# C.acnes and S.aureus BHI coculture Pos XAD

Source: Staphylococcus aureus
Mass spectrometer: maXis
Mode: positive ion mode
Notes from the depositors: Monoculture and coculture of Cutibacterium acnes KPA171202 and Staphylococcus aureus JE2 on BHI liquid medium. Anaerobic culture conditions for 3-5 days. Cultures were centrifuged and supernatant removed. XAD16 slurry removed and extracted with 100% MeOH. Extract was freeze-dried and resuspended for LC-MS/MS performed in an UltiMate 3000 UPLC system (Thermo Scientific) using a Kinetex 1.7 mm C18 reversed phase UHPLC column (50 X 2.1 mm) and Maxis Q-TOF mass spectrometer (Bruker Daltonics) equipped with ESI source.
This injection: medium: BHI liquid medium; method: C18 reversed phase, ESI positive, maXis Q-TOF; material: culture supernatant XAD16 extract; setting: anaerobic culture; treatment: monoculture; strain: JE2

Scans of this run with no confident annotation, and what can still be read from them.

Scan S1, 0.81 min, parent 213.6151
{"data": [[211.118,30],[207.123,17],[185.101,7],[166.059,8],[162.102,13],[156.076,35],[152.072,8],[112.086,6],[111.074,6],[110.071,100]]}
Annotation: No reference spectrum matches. No confident formula.

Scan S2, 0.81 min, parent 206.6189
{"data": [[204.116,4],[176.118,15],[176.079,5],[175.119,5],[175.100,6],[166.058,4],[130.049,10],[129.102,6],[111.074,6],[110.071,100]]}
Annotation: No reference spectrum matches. No confident formula.

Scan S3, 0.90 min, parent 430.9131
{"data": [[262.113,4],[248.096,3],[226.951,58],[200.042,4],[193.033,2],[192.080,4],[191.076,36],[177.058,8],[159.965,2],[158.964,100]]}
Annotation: Likely salt cluster ion: C6O6F9Na4+.

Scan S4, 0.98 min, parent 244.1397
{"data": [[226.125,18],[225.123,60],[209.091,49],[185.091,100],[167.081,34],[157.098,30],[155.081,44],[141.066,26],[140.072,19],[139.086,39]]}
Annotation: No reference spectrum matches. No confident formula. Low-mass fragments fit 139.086 C7H11N2O+.

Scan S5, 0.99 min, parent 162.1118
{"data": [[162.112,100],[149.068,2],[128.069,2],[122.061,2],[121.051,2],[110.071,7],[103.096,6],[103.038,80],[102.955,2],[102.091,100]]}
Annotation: Ion C7H16NO3+, likely [M]+ of C7H16NO3; structure open. This scan alone may not settle the call.
Annotated peaks: 102.091: C5H12NO+ (loss of C2H4O2); 103.038: C4H7O3+ (loss of C3H9N); 162.112: C7H16NO3+ (precursor)
Chance of each structure for C7H16NO3 [M]+: CC(=O)OC(O)C[N+](C)(C)C (in silico) 0.12; Carnitine, C[N+](C)(C)CC(O)CC(=O)O 0.10; (2-hydroxy-3-methoxy-3-oxopropyl)-trimethylazanium, COC(=O)C(O)C[N+](C)(C)C 0.06; other 0.72

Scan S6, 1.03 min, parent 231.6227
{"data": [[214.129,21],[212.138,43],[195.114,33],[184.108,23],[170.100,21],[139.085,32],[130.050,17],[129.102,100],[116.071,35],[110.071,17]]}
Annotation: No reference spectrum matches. No confident formula.

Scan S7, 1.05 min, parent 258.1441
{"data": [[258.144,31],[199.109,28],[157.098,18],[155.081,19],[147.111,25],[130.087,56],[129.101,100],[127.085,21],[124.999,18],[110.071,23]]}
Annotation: Tentative composition C11H20N3O4+. Class: Carboxylic acids and derivatives. This scan alone may not settle the call.
Annotated peaks: 110.071: C5H8N3+ (loss of C6H12O4); 127.085: C6H11N2O+ (loss of C5H9NO3); 129.101: C6H13N2O+ (loss of C5H7NO3); 155.081: C7H11N2O2+ (loss of C4H9NO2); 157.098: C7H13N2O2+ (loss of C4H7NO2); 258.144: C11H20N3O4+ (precursor)
Chance of each structure for C11H19N3O4 [M+H]+: PyroGlu-Lys, NCCCCC(NC(=O)C1CCC(=O)N1)C(=O)O 0.19; other 0.81

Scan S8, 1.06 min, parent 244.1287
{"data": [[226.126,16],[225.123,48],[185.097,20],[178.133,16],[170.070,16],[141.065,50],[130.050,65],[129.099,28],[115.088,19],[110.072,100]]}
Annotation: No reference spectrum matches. No confident formula. Low-mass fragments fit 130.050 C5H8NO3+.

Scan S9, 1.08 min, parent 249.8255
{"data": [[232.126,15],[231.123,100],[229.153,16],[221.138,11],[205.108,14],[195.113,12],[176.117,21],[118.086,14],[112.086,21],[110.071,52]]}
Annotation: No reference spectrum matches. No confident formula.

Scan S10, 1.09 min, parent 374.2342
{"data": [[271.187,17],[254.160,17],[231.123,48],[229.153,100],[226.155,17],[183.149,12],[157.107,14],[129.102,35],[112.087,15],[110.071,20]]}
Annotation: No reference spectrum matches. No confident formula. Low-mass fragments fit 157.107 C6H13N4O+.

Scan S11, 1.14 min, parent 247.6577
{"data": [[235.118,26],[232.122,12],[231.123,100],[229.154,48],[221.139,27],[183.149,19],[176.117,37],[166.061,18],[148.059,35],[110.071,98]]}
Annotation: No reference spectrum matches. No confident formula.

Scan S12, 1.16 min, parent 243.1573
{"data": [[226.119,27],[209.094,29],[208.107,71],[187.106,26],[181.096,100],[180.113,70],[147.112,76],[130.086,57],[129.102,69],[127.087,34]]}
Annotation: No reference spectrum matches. No confident formula.

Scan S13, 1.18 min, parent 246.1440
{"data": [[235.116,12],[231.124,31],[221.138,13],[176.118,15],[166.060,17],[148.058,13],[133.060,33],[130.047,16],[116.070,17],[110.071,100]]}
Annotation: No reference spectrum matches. No confident formula. Low-mass fragments fit 116.070 C5H10NO2+.

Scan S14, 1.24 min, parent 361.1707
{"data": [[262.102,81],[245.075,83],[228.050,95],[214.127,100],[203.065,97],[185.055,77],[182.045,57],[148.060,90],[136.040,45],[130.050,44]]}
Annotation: Ion C14H25N4O7+, likely [M+H]+ of C14H24N4O7; structure open.
Annotated peaks: 130.050: C5H8NO3+; 148.060: C5H10NO4+; 185.055: C7H9N2O4+ (loss of C7H16N2O3); 203.065: C7H11N2O5+ (loss of C7H14N2O2); 228.050: C9H10NO6+ (loss of C5H15N3O); 245.075: C9H13N2O6+ (loss of C5H12N2O); 262.102: C9H16N3O6+ (loss of C5H9NO)
Chance of each structure for C14H24N4O7 [M+H]+: Val-Asn-Glu, CC(C)C(N)C(=O)NC(CC(N)=O)C(=O)NC(CCC(=O)O)C(=O)O 0.51; Val-Asp-Gln, CC(C)C(N)C(=O)NC(CC(=O)O)C(=O)NC(CCC(N)=O)C(=O)O 0.06; other 0.43

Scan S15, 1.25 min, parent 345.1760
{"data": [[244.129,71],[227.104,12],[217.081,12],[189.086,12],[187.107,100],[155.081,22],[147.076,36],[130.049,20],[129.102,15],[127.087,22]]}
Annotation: Ion C14H25N4O6+, likely [M+H]+ of C14H24N4O6; structure open.
Annotated peaks: 127.087: C6H11N2O+; 129.102: C6H13N2O+; 130.049: C5H8NO3+; 147.076: C5H11N2O3+ (loss of C9H14N2O3); 155.081: C7H11N2O2+ (loss of C7H14N2O4); 187.107: C8H15N2O3+ (loss of C6H10N2O3); 189.086: C7H13N2O4+ (loss of C7H12N2O2); 217.081: C8H13N2O5+ (loss of C6H12N2O); 227.104: C13H13N3O+•; 244.129: C10H18N3O4+ (loss of C4H7NO2)

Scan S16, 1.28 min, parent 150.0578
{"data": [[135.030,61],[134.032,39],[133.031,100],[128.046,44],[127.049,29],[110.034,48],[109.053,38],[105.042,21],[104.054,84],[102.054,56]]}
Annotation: Tentative composition C5H12NO2S+. The call may need more than this one scan. Some main peaks are unassigned, so the spectrum may be mixed.

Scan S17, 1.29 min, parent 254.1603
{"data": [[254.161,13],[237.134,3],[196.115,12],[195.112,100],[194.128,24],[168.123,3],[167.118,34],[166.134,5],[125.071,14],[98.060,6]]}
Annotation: Tentatively Verpacamide A, NC(N)=NCCCC1NC(=O)C2CCCN2C1=O or a related isomer (C11H19N5O2, [M+H]+). Class: Carboxylic acids and derivatives.
Annotated peaks: 98.060: C5H8NO+ (loss of C6H12N4O); 125.071: C6H9N2O+ (loss of C5H11N3O); 166.134: C9H16N3+ (loss of C2H4N2O2); 167.118: C9H15N2O+ (loss of C2H5N3O); 194.128: C10H16N3O+ (loss of CH4N2O); 195.112: C10H15N2O2+ (loss of CH5N3); 254.161: C11H20N5O2+ (precursor)
Chance of each structure for C11H19N5O2 [M+H]+: Verpacamide A, NC(N)=NCCCC1NC(=O)C2CCCN2C1=O 0.59; other 0.41

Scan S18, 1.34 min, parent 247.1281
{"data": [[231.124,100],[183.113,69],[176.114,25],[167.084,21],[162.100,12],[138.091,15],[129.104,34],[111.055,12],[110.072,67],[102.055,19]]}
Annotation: Ion C10H19N2O5+, likely [M+H]+ of C10H18N2O5; structure open. Class: Carboxylic acids and derivatives.
Annotated peaks: 102.055: C4H8NO2+ (loss of C6H11NO3); 111.055: C5H7N2O+ (loss of C5H12O4); 138.091: C8H12NO+ (loss of C2H7NO4); 183.113: C9H15N2O2+ (loss of CH2O2 + H2O)
Chance of each structure for C10H18N2O5 [M+H]+: H-glu-val-oh, CC(C)C(NC(=O)C(N)CCC(=O)O)C(=O)O 0.19; other 0.81

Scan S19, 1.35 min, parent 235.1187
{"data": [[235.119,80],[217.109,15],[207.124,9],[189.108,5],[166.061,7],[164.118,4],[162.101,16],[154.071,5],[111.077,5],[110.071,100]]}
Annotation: C11H14N4O2, seen as [M+H]+; assigned to Cyclo(his-pro), O=C1C(Cc2cnc[nH]2)N=C(O)C2CCCN12. This scan alone may not settle the call.
Annotated peaks: 110.071: C5H8N3+ histidine immonium; 162.101: C9H12N3+ (loss of C2H3NO2); 164.118: C9H14N3+ (loss of C2HNO2); 166.061: C7H8N3O2+ (loss of C4H7N); 207.124: C10H15N4O+ (loss of CO); 235.119: C11H15N4O2+ (precursor)
Chance of each structure for C11H14N4O2 [M+H]+: Cyclo(his-pro), O=C1C(Cc2cnc[nH]2)N=C(O)C2CCCN12 0.92; other 0.08

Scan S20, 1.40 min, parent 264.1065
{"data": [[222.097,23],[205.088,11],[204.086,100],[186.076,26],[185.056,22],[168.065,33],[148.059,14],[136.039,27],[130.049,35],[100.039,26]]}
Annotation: Tentative composition C10H18NO7+.
Annotated peaks: 100.039: C4H6NO2+ (loss of C6H12O5); 130.049: C5H8NO3+ (loss of C5H10O4); 136.039: C7H6NO2+ (loss of C3H12O5); 148.059: C5H10NO4+ (loss of C5H8O3); 168.065: C8H10NO3+ (loss of C2H8O4); 186.076: C8H12NO4+ (loss of C2H6O3); 204.086: C8H14NO5+ (loss of C2H4O2); 222.097: C8H16NO6+ (loss of C2H2O)

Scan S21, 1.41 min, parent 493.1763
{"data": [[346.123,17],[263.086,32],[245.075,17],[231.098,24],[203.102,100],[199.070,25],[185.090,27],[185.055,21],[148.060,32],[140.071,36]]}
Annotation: Ion C18H29N4O12+, likely [M+H]+ of C18H28N4O12; structure open. Class: Polypeptides.
Annotated peaks: 140.071: C7H10NO2+; 148.060: C5H10NO4+; 185.055: C7H9N2O4+; 185.090: C8H13N2O3+; 199.070: C8H11N2O4+; 203.102: C8H15N2O4+; 231.098: C9H15N2O5+; 245.075: C9H13N2O6+; 263.086: C9H15N2O7+; 346.123: C13H20N3O8+ (loss of C5H9NO4)
Chance of each structure for C18H28N4O12 [M+H]+: CC(O)C(N)C(=O)NC(CCC(=O)O)C(=O)NC(CC(=O)O)C(=O)NC(CCC(=O)O)C(=O)O (in silico) 0.12; other 0.88

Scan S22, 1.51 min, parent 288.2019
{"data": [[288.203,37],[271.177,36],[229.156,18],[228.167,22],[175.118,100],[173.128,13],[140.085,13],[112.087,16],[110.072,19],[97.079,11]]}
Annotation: Tentative composition C12H26N5O3+. Class: Carboxylic acids and derivatives.
Annotated peaks: 112.087: C5H10N3+ (loss of C7H16N2O3); 173.128: C8H17N2O2+ (loss of C4H9N3O); 175.118: C6H15N4O2+ (loss of C6H11NO); 271.177: C12H23N4O3+ (loss of NH3); 288.203: C12H26N5O3+ (precursor)
Chance of each structure for C12H25N5O3 [M+H]+: NCCCCCC(=O)NC(CCCN=C(N)N)C(=O)O 0.15; Arginylleucine, CC(C)CC(NC(=O)C(N)CCCNC(=N)N)C(=O)O 0.07; other 0.78

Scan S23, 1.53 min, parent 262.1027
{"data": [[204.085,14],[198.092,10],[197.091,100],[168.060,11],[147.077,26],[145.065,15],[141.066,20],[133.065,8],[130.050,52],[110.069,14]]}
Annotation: Ion C9H16N3O6+, likely [M+H]+ of C9H15N3O6; structure open.

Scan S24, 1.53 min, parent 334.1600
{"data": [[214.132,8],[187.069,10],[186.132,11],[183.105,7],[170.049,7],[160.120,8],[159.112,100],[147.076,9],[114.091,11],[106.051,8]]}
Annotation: Tentative composition C13H24N3O7+.
Annotated peaks: 114.091: C6H12NO+; 147.076: C5H11N2O3+ (loss of C8H13NO4); 159.112: C7H15N2O2+ (loss of C6H9NO5)

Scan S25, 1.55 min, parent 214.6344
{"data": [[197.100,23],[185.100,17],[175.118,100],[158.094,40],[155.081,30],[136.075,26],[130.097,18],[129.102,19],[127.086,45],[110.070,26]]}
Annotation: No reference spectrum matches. No confident formula.

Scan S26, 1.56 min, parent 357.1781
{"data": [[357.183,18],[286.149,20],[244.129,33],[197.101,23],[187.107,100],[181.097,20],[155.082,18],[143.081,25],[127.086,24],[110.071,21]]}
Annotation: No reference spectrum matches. No confident formula. Low-mass fragments fit 143.081 C6H11N2O2+, 127.086 C6H11N2O+.

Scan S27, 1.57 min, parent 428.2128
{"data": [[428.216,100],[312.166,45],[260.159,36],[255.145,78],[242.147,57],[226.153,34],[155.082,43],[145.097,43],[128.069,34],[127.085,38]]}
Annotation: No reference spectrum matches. No confident formula.

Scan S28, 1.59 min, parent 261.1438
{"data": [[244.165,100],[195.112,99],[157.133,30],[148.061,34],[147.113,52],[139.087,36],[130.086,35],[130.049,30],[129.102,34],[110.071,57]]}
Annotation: Tentative composition C11H21N2O5+. The call may need more than this one scan.
Annotated peaks: 129.102: C6H13N2O+ (loss of C5H8O4); 130.049: C5H8NO3+ (loss of C6H13NO2); 130.086: C6H12NO2+ (loss of C5H9NO3); 139.087: C7H11N2O+ (loss of C4H10O4); 148.061: C5H10NO4+ (loss of C6H11NO); 157.133: C8H17N2O+ (loss of C3H4O4); 195.112: C10H15N2O2+ (loss of CH6O3)

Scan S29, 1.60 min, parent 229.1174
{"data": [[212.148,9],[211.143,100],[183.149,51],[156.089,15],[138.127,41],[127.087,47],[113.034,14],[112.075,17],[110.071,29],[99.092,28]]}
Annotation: Tentative composition C10H17N2O4+. This ion alone may not settle the call. Some main peaks are unassigned, so the spectrum may be mixed.

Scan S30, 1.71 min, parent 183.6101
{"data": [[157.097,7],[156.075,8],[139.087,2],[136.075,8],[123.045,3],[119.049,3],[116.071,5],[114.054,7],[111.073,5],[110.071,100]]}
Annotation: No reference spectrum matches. No confident formula.

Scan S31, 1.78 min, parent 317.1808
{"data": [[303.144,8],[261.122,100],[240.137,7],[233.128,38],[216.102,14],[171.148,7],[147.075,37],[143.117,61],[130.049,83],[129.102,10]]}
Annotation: Ion C13H25N4O5+, likely [M+H]+ of C13H24N4O5; structure open.
Annotated peaks: 129.102: C6H13N2O+ (loss of C7H12N2O4); 130.049: C5H8NO3+ (loss of C8H17N3O2); 143.117: C7H15N2O+ (loss of C6H10N2O4); 147.075: C5H11N2O3+ (loss of C8H14N2O2); 171.148: C9H19N2O+ (loss of C4H6N2O4)

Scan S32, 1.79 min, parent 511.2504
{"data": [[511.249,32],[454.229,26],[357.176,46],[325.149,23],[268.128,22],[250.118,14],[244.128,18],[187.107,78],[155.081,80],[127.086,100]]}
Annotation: Tentatively CC(NC(=O)C1CCCN1C(=O)CNC(=O)C1CC(O)CN1C(=O)C1CCCN1C(=O)CN)C(=O)O or a related isomer (C22H34N6O8, [M+H]+). Class: Polypeptides.
Annotated peaks: 127.086: C6H11N2O+; 155.081: C7H11N2O2+; 187.107: C8H15N2O3+; 244.128: C10H18N3O4+; 250.118: C12H16N3O3+; 268.128: C12H18N3O4+; 325.149: C14H21N4O5+ (loss of C8H14N2O3); 357.176: C15H25N4O6+ (loss of C7H10N2O2); 454.229: C20H32N5O7+ (loss of C2H3NO); 511.249: C22H35N6O8+ (precursor)
Chance of each structure for C22H34N6O8 [M+H]+: CC(NC(=O)C1CCCN1C(=O)CNC(=O)C1CC(O)CN1C(=O)C1CCCN1C(=O)CN)C(=O)O 0.57; other 0.43

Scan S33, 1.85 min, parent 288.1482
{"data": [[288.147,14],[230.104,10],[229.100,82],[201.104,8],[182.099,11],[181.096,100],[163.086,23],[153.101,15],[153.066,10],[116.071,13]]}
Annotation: Ion C11H22N5O2S+, likely [M+H]+ of C11H21N5O2S; structure open.
Annotated peaks: 116.071: C5H10NO2+ (loss of C6H12N4S); 153.066: C7H9N2O2+ (loss of C4H13N3S); 153.101: C8H13N2O+ (loss of C3H9N3OS); 163.086: C9H11N2O+ (loss of C2H11N3OS); 181.096: C9H13N2O2+ (loss of C2H9N3S); 201.104: C9H17N2OS+ (loss of C2H5N3O); 229.100: C10H17N2O2S+ (loss of CH5N3); 288.147: C11H22N5O2S+ (precursor)
Chance of each structure for C11H21N5O2S [M+H]+: CSCCC1NC(=O)C(CCCNC(=N)N)NC1=O (in silico) 0.20; other 0.80

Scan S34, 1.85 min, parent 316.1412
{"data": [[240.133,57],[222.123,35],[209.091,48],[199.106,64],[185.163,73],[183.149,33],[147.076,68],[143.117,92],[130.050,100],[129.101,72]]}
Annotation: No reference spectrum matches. Formula candidates: C13H23N3O4P+ (score 0.14, explains 78%). Low-mass fragments fit 147.076 C5H11N2O3+, 130.050 C5H8NO3+.
